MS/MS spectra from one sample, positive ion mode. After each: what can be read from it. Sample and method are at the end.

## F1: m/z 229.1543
- Main peaks [over 10%]: 70.0666 114.0543 [C5H8NO2+] 142.0858 [C7H12NO2+ (loss of C4H9NO)] 229.1539 [C11H21N2O3+ (precursor)]
- Other peaks [up to 10%]: 96.0811 [C6H10N+] 98.0598 114.0908 116.0702 [C5H10NO2+] 120.0258 124.0754 [C7H10NO+] 129.0305 143.0891 149.0656 164.0154 170.0816 182.0262
Result: [M]+ of C11H21N2O3; best candidate, uncertain: Tmap, CC(C(=O)N1CCCC1C(=O)[O-])[N+](C)(C)C. Retention time: 23 s.
Structure candidates for C11H20N2O3 [M]+, most likely first: Tmap, CC(C(=O)N1CCCC1C(=O)[O-])[N+](C)(C)C, p=66%; other, p=34%

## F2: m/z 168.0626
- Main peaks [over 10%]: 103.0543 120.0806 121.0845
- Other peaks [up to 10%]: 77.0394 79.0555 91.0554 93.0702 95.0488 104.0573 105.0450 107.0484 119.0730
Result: The ion is C6H11NNaO3+. Another ion of the same compound would help confirm this. Much of the strong signal is not assigned to this ion. Retention time: 29 s.

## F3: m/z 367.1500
- Main peaks [over 10%]: 144.0805 [C10H10N+] 146.0598 [C9H8NO+] 188.0698 [C11H10NO2+] 189.0726 230.0806 [C13H12NO3+] 350.1234 [C17H20NO7+ (loss of NH3)]
- Other peaks [up to 10%]: 118.0641 130.0648 132.0799 147.0640 149.0108 156.0790 159.0916 [C10H11N2+] 160.0746 184.0750 195.1105 202.0839 205.0965 [C11H13N2O2+] 231.0824 247.1078 258.1117 332.1082
Result: Tentatively 1-beta-D-Glucopyranosyl-L-tryptophan, NC(Cc1cn(C2OC(CO)C(O)C(O)C2O)c2ccccc12)C(=O)O or a related isomer (C17H22N2O7, [M+H]+). Retention time: 30 s.
Structure candidates for C17H22N2O7 [M+H]+, most likely first: Tryptophan 2-C-mannoside, NC(Cc1c(C2OC(CO)C(O)C(O)C2O)[nH]c2ccccc12)C(=O)O, p=29%; 1-beta-D-Glucopyranosyl-L-tryptophan, NC(Cc1cn(C2OC(CO)C(O)C(O)C2O)c2ccccc12)C(=O)O, p=9%; NC(Cc1c[nH]c2ccccc12)C(=O)OC1C(O)OC(CO)C(O)C1O, p=4%; other, p=58%

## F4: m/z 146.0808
- Main peaks [over 10%]: 86.0601 [C4H8NO+ (loss of C2H4O2)] 91.0532 103.0537 113.0279 128.0493
- Other peaks [up to 10%]: 62.0637 90.9476 93.0199 98.9779 104.0698 [C4H10NO2+ (loss of C2H2O)] 117.0568 144.0451
Result: [M+H]+ of C6H11NO3; best candidate, uncertain: 4-acetamidobutanoate, CC(=O)NCCCC(=O)O. Retention time: 32 s.
Structure candidates for C6H11NO3 [M+H]+, most likely first: 4-acetamidobutanoate, CC(=O)NCCCC(=O)O, p=57%; other, p=43%

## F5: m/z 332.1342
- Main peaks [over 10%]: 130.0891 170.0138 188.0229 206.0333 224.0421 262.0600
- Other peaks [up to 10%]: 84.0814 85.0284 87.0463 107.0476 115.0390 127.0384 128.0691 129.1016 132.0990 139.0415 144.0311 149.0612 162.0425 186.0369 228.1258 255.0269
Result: Best ion formula, uncertain: C14H22NO8+. The call may need more than this one scan. Much of the strong signal is not assigned to this ion. Retention time: 46 s.

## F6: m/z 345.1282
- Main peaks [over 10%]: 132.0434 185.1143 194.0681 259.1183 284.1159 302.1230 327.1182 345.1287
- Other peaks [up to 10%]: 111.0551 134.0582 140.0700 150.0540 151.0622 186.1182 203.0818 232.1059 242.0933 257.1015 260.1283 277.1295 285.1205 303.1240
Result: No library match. No formula scored well. Losses from the precursor: H2O to 327.1182, HNCO to 302.1230. Retention time: 52 s.

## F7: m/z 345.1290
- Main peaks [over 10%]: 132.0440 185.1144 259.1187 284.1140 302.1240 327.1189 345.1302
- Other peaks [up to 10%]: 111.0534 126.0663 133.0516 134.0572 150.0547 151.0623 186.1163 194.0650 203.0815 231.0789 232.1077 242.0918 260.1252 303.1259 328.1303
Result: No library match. No formula scored well. Losses from the precursor: H2O to 327.1189, HNCO to 302.1240. Retention time: 53 s.

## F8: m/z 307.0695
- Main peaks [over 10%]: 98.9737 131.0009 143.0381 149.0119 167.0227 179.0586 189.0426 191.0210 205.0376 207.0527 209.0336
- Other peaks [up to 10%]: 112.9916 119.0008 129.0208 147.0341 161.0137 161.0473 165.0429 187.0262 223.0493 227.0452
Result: Probably not a sample metabolite as such: calcium adduct ion, CaC10H19O8+. Retention time: 73 s.

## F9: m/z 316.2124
- Main peaks [over 10%]: 99.0445 [C5H7O2+] 115.0390 [C5H7O3+] 149.0114 159.0649 [C7H11O4+] 176.0921 [C7H14NO4+] 216.1227 [C10H18NO4+] 217.1290 316.2099 [C16H30NO5+ (precursor)]
- Other peaks [up to 10%]: 85.0650 [C5H9O+] 102.0927 123.1176 131.0022 137.0675 147.0422 149.0615 167.0234 173.0654 216.0874 [C9H14NO5+]
Result: [M+H]+ of C16H29NO5; best candidate, uncertain: COC(=O)CCC(=O)OCCN1C(C)(C)CC(O)CC1(C)C. Retention time: 82 s.
Structure candidates for C16H29NO5 [M+H]+, most likely first: COC(=O)CCC(=O)OCCN1C(C)(C)CC(O)CC1(C)C, p=63%; C=C(CC(=O)OC)OOCCN1C(C)(C)CC(O)CC1(C)C, p=6%; COC(=O)CCC(=O)OCCN1C(C)(C)CCC(O)C1(C)C, p=3%; other, p=28%

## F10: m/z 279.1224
- Main peaks [over 10%]: 105.0700 [C8H9+] 107.0839 108.0572 [C7H8O+•] 119.0848 [C9H11+] 123.0799 [C8H11O+] 124.0848 135.0804 [C9H11O+] 141.0690 [C11H9+] 143.0847 [C11H11+] 155.0860 [C12H11+] 156.0929 [C12H12+•] 157.0969 159.0798 [C11H11O+] 159.1162 [C12H15+] 169.1004 [C13H13+] 171.1171 [C13H15+] 184.0866 187.1110 [C13H15O+ (loss of C2H4O4)] 189.1259 199.1113 [C14H15O+ (loss of CH4O4)] 215.1062 [C14H15O2+ (loss of CH2O2 + H2O)] 217.1232
Result: Likely formula C15H18O5 ([M+H]+, ion C15H19O5+). Retention time: 105 s.

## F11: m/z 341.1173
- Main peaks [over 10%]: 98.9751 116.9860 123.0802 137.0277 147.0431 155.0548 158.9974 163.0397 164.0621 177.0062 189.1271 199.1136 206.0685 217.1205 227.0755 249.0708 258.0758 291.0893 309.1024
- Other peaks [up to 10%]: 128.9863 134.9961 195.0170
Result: Probably not a sample metabolite as such: calcium adduct ion, CaC17H21N2O3+. Retention time: 106 s.

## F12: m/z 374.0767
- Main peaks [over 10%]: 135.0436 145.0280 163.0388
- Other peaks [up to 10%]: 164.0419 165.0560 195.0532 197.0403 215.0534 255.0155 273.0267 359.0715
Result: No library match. No formula scored well. Retention time: 115 s.

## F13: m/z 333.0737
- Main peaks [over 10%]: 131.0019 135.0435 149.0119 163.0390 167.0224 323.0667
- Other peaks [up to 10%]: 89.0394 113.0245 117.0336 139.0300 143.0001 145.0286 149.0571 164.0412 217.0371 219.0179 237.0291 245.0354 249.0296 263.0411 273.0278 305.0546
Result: Probably not a sample metabolite as such: calcium adduct ion, CaC8H22N2O7Cl+. Retention time: 117 s.

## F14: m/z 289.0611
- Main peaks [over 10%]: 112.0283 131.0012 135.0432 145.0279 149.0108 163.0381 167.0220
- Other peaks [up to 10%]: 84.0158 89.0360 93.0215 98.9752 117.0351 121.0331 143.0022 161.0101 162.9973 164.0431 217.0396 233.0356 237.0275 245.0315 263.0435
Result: Probably not a sample metabolite as such: calcium adduct ion, CaC10H17O7+. Retention time: 117 s.

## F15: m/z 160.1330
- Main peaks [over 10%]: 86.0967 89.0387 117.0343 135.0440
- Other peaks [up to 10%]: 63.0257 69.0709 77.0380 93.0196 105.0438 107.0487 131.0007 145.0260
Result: Best ion formula, uncertain: C8H18NO2+. Much of the strong signal is not assigned to this ion. Retention time: 123 s.

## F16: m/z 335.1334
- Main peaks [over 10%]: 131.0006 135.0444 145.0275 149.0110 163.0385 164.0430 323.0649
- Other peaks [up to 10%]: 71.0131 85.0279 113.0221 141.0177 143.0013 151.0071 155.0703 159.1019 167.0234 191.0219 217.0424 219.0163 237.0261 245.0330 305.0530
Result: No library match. No formula scored well. Fragments with one fitting formula: 155.0703 C8H11O3+, 85.0279 C4H5O2+. Retention time: 124 s.

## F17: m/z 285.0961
- Main peaks [over 10%]: 79.0546 [C6H7+] 85.0280 [C4H5O2+] 97.0298 105.0364 117.0327 [C8H5O+] 123.0440 [C7H7O2+] 127.0392 [C6H7O3+] 131.0018 135.0436 [C8H7O2+] 145.0493 [C6H9O4+] 149.0110 163.0387 [C9H7O3+] 167.0222
- Other peaks [up to 10%]: 81.0348 89.0411 99.0428 109.0280 [C6H5O2+] 124.0453 145.0297 164.0413 164.9872
Result: Likely Benzoyl-beta-D-glucoside, O=C(OC1OC(CO)C(O)C(O)C1O)c1ccccc1 or a close isomer (C13H16O7, [M+H]+). Likely class: Organooxygen compounds. Retention time: 125 s.
Structure candidates for C13H16O7 [M+H]+, most likely first: Benzoyl-beta-D-glucoside, O=C(OC1OC(CO)C(O)C(O)C1O)c1ccccc1, p=74%; other, p=26%

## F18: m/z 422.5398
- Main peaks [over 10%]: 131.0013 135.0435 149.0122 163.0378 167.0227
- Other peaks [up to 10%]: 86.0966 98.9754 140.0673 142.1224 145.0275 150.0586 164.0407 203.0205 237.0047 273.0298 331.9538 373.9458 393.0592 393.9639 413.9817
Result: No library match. No formula scored well. Fragments with one fitting formula: 142.1224 C8H16NO+, 86.0966 C5H12N+. Retention time: 130 s.

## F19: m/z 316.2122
- Main peaks [over 10%]: 102.0908 [C5H12NO+] 123.1163 [C9H15+] 131.0013 316.2132 [C16H30NO5+ (precursor)]
- Other peaks [up to 10%]: 81.0698 [C6H9+] 84.0807 [C5H10N+] 103.0945 115.0377 123.0501 124.1198 128.1066 [C7H14NO+] 133.0630 135.0436 [C8H7O2+] 145.0298 147.0452 149.0115 158.0805 163.0384 [C9H7O3+] 165.0556 184.1718 191.0253 197.0137
Result: Likely formula C16H29NO5 ([M+H]+, ion C16H30NO5+). Retention time: 133 s.
Structure candidates for C16H29NO5 [M+H]+, most likely first: COC(=O)CCC(=O)OCCN1C(C)(C)CC(O)CC1(C)C, p=11%; CC1(C)CC(OC(=O)CCCC(=O)O)CC(C)(C)N1CCO (in silico), p=3%; COC(=O)CCC(=O)OC1CC(C)(C)N(CCO)C(C)(C)C1 (in silico), p=3%; other, p=83%

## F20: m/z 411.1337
- Main peaks [over 10%]: 105.0575 [C7H7N+•] 106.0645 [C7H8N+] 118.0654 [C8H8N+] 122.0622 124.0877 196.0952 [C8H12N4O2+•] 204.0434 206.0802 [C11H12NO3+] 208.0961 [C11H14NO3+] 222.0751 [C11H12NO4+] 223.0802 224.0906 [C11H14NO4+] 225.0936 240.0869 [C11H14NO5+] 288.0521 [C11H14NO6S+] 351.1135 411.1330 [C17H23N4O6S+ (precursor)]
- Other peaks [up to 10%]: 147.0439 [C9H7O2+] 150.0555 [C8H8NO2+] 163.0596 [C6H11O5+] 186.0344 226.1020 [C6H16N3O6+]
Result: Likely formula C17H22N4O6S ([M+H]+, ion C17H23N4O6S+). Retention time: 150 s.
Structure candidates for C17H22N4O6S [M+H]+, most likely first: Cc1cc(C)nc(NS(=O)(=O)c2ccc(NCC(=O)C(O)C(O)CO)cc2)n1 (in silico), p=11%; other, p=89%

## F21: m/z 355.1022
- Main peaks [over 10%]: 135.0441 [C8H7O2+] 139.0398 145.0283 [C9H5O2+] 163.0387 [C9H7O3+] 177.0541 [C10H9O3+]
- Other peaks [up to 10%]: 98.9769 117.0340 [C8H5O+] 131.0038 137.1348 147.0452 149.0109 149.0584 155.1434 164.0396 178.0580 321.0990
Result: Likely Chlorogenic Acid, O=C(C=Cc1ccc(O)c(O)c1)OC1CC(O)(C(=O)O)CC(O)C1O or a close isomer (C16H18O9, [M+H]+). Retention time: 158 s.
Structure candidates for C16H18O9 [M+H]+, most likely first: Chlorogenic Acid, O=C(C=Cc1ccc(O)c(O)c1)OC1CC(O)(C(=O)O)CC(O)C1O, p=38%; Cryptochlorogenic acid, O=C(C=Cc1ccc(O)c(O)c1)OC1C(O)CC(O)(C(=O)O)CC1O, p=3%; 1-Caffeoylquinic acid, O=C(C=Cc1ccc(O)c(O)c1)OC1(C(=O)O)CC(O)C(O)C(O)C1, p=3%; other, p=56%

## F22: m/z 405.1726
- Main peaks [over 10%]: 147.0434 [C9H7O2+] 405.1729 [C16H30NaO10+ (precursor)]
- Other peaks [up to 10%]: 91.0528 119.0475 123.0411 124.9923 143.0015 148.0466 165.0535 177.0081 193.0884 237.0267 239.0222 249.0293 257.0321 273.1303 [C11H22NaO6+] 307.1025 [C12H19O9+ (loss of C4H11NaO)] 313.0546 317.0557 325.0579 377.0632 395.0534
Result: Best ion formula, uncertain: C16H30NaO10+. Retention time: 159 s.

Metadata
Source given for the study: food metagenome
Instrument: maXis
Study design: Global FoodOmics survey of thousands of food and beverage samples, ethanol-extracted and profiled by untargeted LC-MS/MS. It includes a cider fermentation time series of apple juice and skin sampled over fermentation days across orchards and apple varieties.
Extract: methanol
Material: supernatant from fermenting juice
Latitude and longitude as deposited: 33.07 N, 116.59 W
Time: day 8 of fermentation
Method: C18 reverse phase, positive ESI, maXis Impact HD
Strain: apple variety Ribston Pippen
Study: GFOP - Food - Plate1-26;28
Keywords: Food, Global FoodOmics, GFOP, Beverage
